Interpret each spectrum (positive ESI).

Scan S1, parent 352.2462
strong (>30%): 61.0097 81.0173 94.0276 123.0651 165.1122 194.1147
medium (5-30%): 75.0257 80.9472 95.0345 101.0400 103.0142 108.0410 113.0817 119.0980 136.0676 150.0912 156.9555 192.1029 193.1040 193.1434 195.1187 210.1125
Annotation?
Ion formula probably C18H35NNaO4+. A better scan would help confirm this. Elutes at 19.1 min.

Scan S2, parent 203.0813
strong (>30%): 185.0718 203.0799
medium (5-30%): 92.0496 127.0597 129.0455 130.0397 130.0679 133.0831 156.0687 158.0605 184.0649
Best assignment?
Neutral losses: H2O to 185.0718. Fragments: 185.0718 C11H9N2O+, 158.0605 C10H8NO+, 129.0455 C8H5N2+, 92.0496 C6H6N+. [M+H]+ of C11H10N2O2; a weak lead is Vasicinone, O=c1c2ccccc2nc2n1CCC2O or something close to it. Elutes at 19.2 min.
Ranked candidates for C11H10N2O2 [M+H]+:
- Vasicinone, O=c1c2ccccc2nc2n1CCC2O, p=25%
- not listed, p=75%

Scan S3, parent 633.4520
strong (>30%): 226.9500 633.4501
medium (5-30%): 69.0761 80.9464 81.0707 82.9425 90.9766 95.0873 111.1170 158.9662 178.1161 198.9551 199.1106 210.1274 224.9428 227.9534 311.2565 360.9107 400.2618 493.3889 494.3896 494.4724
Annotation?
By mass alone: 111.1170 C8H15+, 81.0707 C6H9+. No confident formula. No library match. Elutes at 19.2 min.

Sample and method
Organism: Pseudomonas aeruginosa
Instrument: timsTOF Pro
Sample metadata: medium: LB medium; material: bacterial cell pellet; extract: methanol; method: reversed-phase C18 LC-MS, ESI positive, timsTOF Pro; strain: isolate ZG302383; time: grown to OD600 about 2
Study: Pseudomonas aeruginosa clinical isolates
Keywords: Pseudomonas aeruginosa
